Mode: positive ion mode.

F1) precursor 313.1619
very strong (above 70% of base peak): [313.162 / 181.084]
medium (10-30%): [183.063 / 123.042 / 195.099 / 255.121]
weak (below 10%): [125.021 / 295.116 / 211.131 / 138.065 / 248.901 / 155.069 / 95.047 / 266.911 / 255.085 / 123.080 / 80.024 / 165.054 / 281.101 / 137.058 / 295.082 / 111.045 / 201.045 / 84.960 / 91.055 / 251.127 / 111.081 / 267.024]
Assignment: C14H26NaO6+; most likely C14H26O6 as [M+Na]+. No structure assigned. Confidence 0.86. Retention time: 3.1 min.
Annotated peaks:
313.162: C14H26NaO6+ (precursor)
255.121: C11H20NaO5+
255.085: C10H16NaO6+
211.131: C10H20NaO3+
195.099: C9H16NaO3+
183.063: C7H12NaO4+
181.084: C8H14NaO3+
165.054: C7H10NaO3+
155.069: C6H12NaO3+
125.021: C4H6NaO3+
123.042: C5H8NaO2+
95.047: C4H8NaO+

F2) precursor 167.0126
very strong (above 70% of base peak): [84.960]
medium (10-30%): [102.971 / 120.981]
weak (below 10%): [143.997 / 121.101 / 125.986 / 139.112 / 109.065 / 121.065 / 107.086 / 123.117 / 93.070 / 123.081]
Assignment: Reads as inorganic or metal-containing ion. Confidence 0.80. Retention time: 3.3 min.

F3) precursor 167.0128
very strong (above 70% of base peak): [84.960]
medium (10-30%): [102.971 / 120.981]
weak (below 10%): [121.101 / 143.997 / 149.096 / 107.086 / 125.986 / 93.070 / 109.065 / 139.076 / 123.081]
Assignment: Reads as inorganic or metal-containing ion. Confidence 0.80. Retention time: 3.0 min.

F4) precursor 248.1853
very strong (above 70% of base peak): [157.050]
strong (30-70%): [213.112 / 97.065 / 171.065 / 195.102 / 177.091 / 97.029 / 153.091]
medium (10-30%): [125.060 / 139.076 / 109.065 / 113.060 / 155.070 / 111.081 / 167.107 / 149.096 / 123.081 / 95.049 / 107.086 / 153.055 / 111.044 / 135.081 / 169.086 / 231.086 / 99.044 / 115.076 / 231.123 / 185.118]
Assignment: C12H26NO4+; most likely C12H22O4 as [M+NH4]+. No structure assigned. Confidence 0.93. Retention time: 3.3 min.
Annotated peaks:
185.118: C10H17O3+
167.107: C10H15O2+
153.091: C9H13O2+
149.096: C10H13O+
135.081: C9H11O+
125.060: C7H9O2+
115.076: C6H11O2+
113.060: C6H9O2+
111.081: C7H11O+
111.044: C6H7O2+
109.065: C7H9O+
107.086: C8H11+
99.044: C5H7O2+
97.065: C6H9O+
97.029: C5H5O2+
95.049: C6H7O+

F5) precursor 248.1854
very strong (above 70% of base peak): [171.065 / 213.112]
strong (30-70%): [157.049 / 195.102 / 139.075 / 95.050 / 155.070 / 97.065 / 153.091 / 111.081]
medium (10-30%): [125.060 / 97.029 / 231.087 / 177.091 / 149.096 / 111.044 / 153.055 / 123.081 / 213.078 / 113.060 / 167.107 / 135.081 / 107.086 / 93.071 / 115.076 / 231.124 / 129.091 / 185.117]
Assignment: C12H26NO4+; most likely C12H22O4 as [M+NH4]+. No structure assigned. Some main peaks are unassigned, so the spectrum may be mixed. Retention time: 3.2 min.

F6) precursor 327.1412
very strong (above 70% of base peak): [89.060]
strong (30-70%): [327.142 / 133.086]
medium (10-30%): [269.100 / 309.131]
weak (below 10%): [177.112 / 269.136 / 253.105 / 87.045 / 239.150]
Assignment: Tentative composition C14H24NaO7+. Confidence 0.65. Retention time: 3.3 min.
Annotated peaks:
327.142: C14H24NaO7+ (precursor)
309.131: C14H22NaO6+
269.136: C12H22NaO5+
269.100: C11H18NaO6+
177.112: C8H17O4+
133.086: C6H13O3+
89.060: C4H9O2+

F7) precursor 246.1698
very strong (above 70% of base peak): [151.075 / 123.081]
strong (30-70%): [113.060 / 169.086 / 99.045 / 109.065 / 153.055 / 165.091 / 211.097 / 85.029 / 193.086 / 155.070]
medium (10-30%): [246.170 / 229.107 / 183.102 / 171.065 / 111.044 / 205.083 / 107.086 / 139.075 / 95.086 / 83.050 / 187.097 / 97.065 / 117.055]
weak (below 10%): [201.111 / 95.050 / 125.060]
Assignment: C12H24NO4+; most likely C12H20O4 as [M+NH4]+. No structure assigned. Confidence 0.80. Retention time: 3.0 min.
Annotated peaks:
246.170: C12H24NO4+ (precursor)
187.097: C9H15O4+
183.102: C10H15O3+
169.086: C9H13O3+
165.091: C10H13O2+
151.075: C9H11O2+
125.060: C7H9O2+
117.055: C5H9O3+
113.060: C6H9O2+
111.044: C6H7O2+
109.065: C7H9O+
107.086: C8H11+
99.045: C5H7O2+
97.065: C6H9O+
95.086: C7H11+
95.050: C6H7O+
85.029: C4H5O2+
83.050: C5H7O+

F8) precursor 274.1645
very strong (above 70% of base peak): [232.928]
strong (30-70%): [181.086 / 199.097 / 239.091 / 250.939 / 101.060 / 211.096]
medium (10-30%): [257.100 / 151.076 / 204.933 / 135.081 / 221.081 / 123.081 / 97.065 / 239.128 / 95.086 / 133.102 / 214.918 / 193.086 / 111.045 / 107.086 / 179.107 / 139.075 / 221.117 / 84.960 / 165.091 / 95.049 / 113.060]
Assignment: C13H24NO5+; most likely C13H20O5 as [M+NH4]+. No structure assigned. Confidence 0.92. Retention time: 3.2 min.
Annotated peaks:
239.128: C13H19O4+
221.117: C13H17O3+
199.097: C10H15O4+
193.086: C11H13O3+
181.086: C10H13O3+
179.107: C11H15O2+
165.091: C10H13O2+
135.081: C9H11O+
133.102: C10H13+
113.060: C6H9O2+
111.045: C6H7O2+
107.086: C8H11+
101.060: C5H9O2+
97.065: C6H9O+
95.086: C7H11+
95.049: C6H7O+

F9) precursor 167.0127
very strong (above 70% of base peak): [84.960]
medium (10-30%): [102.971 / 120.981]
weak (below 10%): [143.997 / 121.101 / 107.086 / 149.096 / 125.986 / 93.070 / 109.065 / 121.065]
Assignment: Reads as inorganic or metal-containing ion. Confidence 0.80. Retention time: 3.2 min.

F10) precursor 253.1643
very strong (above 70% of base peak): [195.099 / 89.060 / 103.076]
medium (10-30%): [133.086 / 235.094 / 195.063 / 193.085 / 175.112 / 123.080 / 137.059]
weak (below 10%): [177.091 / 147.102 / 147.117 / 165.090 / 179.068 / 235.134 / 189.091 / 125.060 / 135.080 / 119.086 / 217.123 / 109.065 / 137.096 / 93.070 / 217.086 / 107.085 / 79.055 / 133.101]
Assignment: Composition C11H25O6+; not identified further. Class: Organooxygen compounds. Confidence 1.00. Retention time: 3.1 min.
Annotated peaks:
165.090: C10H13O2+
147.102: C7H15O3+
137.059: C8H9O2+
135.080: C9H11O+
133.101: C10H13+
133.086: C6H13O3+
125.060: C7H9O2+
119.086: C9H11+
109.065: C7H9O+
107.085: C8H11+
103.076: C5H11O2+
93.070: C7H9+
89.060: C4H9O2+
79.055: C6H7+

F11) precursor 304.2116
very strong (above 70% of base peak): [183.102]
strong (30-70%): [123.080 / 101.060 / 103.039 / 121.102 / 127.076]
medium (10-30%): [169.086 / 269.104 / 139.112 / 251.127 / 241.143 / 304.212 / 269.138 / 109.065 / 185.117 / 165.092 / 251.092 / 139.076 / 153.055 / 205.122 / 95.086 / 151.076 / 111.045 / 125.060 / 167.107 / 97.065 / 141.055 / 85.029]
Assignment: Tentative composition C15H30NO5+. Confidence 0.64. Retention time: 3.1 min.
Annotated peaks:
304.212: C15H30NO5+ (precursor)
241.143: C13H21O4+
205.122: C13H17O2+
185.117: C10H17O3+
167.107: C10H15O2+
165.092: C10H13O2+
153.055: C8H9O3+
151.076: C9H11O2+
141.055: C7H9O3+
139.112: C9H15O+
127.076: C7H11O2+
125.060: C7H9O2+
111.045: C6H7O2+
109.065: C7H9O+
103.039: C4H7O3+
101.060: C5H9O2+
97.065: C6H9O+
95.086: C7H11+
85.029: C4H5O2+

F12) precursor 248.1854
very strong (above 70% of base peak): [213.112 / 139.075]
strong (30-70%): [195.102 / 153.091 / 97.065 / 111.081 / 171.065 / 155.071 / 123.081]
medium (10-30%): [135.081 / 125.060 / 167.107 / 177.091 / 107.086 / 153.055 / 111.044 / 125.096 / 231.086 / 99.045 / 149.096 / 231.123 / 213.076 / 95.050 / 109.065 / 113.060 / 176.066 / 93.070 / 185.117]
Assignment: C12H26NO4+; most likely C12H22O4 as [M+NH4]+. No structure assigned. Some main peaks are unassigned, so the spectrum may be mixed. Retention time: 3.0 min.

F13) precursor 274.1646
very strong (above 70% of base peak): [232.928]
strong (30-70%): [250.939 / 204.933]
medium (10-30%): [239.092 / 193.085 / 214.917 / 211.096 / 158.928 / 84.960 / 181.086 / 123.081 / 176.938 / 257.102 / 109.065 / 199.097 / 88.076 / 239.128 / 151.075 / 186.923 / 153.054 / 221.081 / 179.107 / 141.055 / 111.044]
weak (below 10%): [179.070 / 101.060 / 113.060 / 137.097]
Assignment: C13H24NO5+; most likely C13H20O5 as [M+NH4]+. No structure assigned. Some main peaks are unassigned, so the spectrum may be mixed. Retention time: 3.0 min.

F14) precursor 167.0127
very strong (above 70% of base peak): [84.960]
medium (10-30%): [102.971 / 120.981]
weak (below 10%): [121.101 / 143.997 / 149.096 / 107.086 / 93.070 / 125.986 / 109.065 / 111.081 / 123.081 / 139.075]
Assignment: Reads as inorganic or metal-containing ion. Confidence 0.80. Retention time: 3.1 min.

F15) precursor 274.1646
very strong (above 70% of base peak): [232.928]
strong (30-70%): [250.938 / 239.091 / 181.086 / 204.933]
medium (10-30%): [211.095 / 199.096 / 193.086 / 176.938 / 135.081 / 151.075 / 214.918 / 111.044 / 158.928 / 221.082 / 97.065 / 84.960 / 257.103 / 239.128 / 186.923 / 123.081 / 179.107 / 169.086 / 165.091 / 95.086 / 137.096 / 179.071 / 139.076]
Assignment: C13H24NO5+; most likely C13H20O5 as [M+NH4]+. No structure assigned. Retention time: 3.1 min.

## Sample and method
Mass spectrometer: Q Exactive
Method: IODA acquisition, positive mode
Run type: blank
Data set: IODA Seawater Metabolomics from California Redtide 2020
